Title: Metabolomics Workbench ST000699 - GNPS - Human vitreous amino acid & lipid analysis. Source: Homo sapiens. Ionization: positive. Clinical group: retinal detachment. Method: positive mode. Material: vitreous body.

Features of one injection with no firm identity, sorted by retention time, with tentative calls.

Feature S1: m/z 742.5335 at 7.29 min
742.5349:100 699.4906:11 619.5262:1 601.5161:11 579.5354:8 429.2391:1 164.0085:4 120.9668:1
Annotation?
A weak lead: PE 34:0, C39H78NO8P, [M+Na]+. Estimated probability 0.66.

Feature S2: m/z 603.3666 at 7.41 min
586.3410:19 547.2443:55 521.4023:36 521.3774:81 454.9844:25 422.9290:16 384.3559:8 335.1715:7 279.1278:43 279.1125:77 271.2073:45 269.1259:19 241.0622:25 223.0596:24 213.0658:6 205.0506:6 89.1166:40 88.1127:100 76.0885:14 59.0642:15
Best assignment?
Tentative formulas, best first: C30H55N2O8S+ 0.09. Precursor loses NH3 to 586.3410. Low-mass fragments fit 88.1127 C5H14N+.

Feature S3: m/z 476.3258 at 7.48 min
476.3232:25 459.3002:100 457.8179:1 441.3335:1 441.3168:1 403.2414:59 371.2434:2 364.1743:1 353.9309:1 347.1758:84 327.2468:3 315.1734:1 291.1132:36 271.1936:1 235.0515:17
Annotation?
[M+NH4]+ of C28H43O3P; best candidate, uncertain: bis(2,4-ditert-butylphenyl) hydrogen phosphite, CC(C)(C)c1ccc(OP(O)Oc2ccc(C(C)(C)C)cc2C(C)(C)C)c(C(C)(C)C)c1. Class: Benzene and substituted derivatives. Estimated probability 0.55.
Chance of each structure for C28H43O3P [M+NH4]+: bis(2,4-ditert-butylphenyl) hydrogen phosphite, CC(C)(C)c1ccc(OP(O)Oc2ccc(C(C)(C)C)cc2C(C)(C)C)c(C(C)(C)C)c1 (55%) | not listed (45%)

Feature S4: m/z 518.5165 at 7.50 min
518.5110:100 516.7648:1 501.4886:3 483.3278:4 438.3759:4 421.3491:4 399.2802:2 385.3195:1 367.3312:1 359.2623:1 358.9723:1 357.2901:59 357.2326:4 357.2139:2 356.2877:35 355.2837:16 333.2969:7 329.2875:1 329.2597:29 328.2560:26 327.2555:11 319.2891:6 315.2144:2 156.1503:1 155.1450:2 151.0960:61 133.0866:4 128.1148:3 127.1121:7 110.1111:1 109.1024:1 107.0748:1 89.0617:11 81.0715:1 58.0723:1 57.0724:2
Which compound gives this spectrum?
Best ion formula, uncertain: C31H68NO4+.

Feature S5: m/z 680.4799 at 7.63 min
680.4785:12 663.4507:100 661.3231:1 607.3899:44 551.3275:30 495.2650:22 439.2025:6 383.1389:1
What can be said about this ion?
Likely Tris(2,4-di-tert-butylphenyl)phosphate, CC(C)(C)c1ccc(OP(=O)(Oc2ccc(C(C)(C)C)cc2C(C)(C)C)Oc2ccc(C(C)(C)C)cc2C(C)(C)C)c(C(C)(C)C)c1 or a close isomer (C42H63O4P, [M+NH4]+). Class: Organic phosphoric acids and derivatives. Estimated probability 0.78.
Chance of each structure for C42H63O4P [M+NH4]+: Tris(2,4-di-tert-butylphenyl)phosphate, CC(C)(C)c1ccc(OP(=O)(Oc2ccc(C(C)(C)C)cc2C(C)(C)C)Oc2ccc(C(C)(C)C)cc2C(C)(C)C)c(C(C)(C)C)c1 (49%) | tris(3,5-ditert-butylphenyl) phosphate, CC(C)(C)c1cc(OP(=O)(Oc2cc(C(C)(C)C)cc(C(C)(C)C)c2)Oc2cc(C(C)(C)C)cc(C(C)(C)C)c2)cc(C(C)(C)C)c1 (4%) | not listed (47%)

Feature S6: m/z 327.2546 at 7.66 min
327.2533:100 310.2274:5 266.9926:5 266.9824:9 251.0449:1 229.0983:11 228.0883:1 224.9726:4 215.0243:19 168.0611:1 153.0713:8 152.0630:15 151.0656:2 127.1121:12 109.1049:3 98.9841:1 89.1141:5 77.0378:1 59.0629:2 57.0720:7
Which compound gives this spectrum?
Low-mass fragments fit 127.1121 C8H15O+, 77.0378 C6H5+.

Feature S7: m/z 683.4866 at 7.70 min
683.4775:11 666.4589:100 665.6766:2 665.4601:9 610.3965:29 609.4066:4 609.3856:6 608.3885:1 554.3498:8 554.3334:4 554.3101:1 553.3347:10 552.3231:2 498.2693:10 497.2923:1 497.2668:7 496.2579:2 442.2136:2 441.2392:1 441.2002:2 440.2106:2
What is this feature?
Tentative formulas, best first: C37H67N2O9+ 0.20. Precursor loses NH3 to 666.4589.

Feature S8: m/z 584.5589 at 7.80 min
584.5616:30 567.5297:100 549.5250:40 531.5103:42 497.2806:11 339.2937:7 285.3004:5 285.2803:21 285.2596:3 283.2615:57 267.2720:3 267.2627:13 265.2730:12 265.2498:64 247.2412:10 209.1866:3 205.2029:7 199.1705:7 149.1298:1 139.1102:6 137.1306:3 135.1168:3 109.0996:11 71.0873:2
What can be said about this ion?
Ion C36H74NO4+, likely [M+NH4]+ of C36H70O4; structure open.

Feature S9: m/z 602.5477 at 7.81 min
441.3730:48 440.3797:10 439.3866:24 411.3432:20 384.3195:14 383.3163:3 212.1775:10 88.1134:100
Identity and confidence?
Composition C37H73NNaO3+; not identified further. This ion alone may not settle the call.

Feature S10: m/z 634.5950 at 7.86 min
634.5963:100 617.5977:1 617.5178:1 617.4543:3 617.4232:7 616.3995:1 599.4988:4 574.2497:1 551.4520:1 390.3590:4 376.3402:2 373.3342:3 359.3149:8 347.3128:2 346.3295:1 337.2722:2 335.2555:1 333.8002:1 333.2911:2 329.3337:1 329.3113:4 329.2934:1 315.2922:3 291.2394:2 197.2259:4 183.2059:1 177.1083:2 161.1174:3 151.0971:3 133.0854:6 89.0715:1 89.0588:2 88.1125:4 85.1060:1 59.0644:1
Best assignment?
Low-mass fragments fit 89.0715 C3H9N2O+, 88.1125 C5H14N+.

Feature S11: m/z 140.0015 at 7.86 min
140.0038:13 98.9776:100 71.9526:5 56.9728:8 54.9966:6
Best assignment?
Likely inorganic or metal-containing ion. Estimated probability 0.80.

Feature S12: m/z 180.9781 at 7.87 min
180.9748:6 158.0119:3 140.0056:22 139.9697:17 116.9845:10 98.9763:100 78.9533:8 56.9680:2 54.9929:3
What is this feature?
Likely inorganic or metal-containing ion. Estimated probability 0.80.

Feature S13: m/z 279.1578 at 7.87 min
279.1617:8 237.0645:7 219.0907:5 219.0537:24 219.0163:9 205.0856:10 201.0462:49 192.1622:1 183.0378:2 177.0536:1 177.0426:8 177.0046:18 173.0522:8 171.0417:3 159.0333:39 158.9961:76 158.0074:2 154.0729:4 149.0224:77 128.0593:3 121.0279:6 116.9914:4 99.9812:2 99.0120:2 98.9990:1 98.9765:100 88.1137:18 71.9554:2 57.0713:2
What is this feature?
Probably not a sample metabolite as such: calcium adduct ion, CaC10H27N2O4+. Estimated probability 0.73.

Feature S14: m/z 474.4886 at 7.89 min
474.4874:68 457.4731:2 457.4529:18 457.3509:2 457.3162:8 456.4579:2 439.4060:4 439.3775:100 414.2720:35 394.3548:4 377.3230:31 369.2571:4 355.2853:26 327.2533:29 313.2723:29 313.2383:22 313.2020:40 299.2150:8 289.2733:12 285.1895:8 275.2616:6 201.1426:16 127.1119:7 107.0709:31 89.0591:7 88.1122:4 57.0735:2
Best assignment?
Ion C29H64NO3+, likely [M+NH4]+ of C29H60O3; structure open.

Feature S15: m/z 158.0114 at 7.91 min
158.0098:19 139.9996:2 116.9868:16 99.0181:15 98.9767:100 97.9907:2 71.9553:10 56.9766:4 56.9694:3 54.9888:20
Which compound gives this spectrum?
Likely inorganic or metal-containing ion. Estimated probability 0.80.

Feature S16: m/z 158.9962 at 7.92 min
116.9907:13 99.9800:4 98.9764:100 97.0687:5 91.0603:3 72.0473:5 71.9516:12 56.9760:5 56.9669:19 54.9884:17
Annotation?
Likely inorganic or metal-containing ion. Estimated probability 0.80.
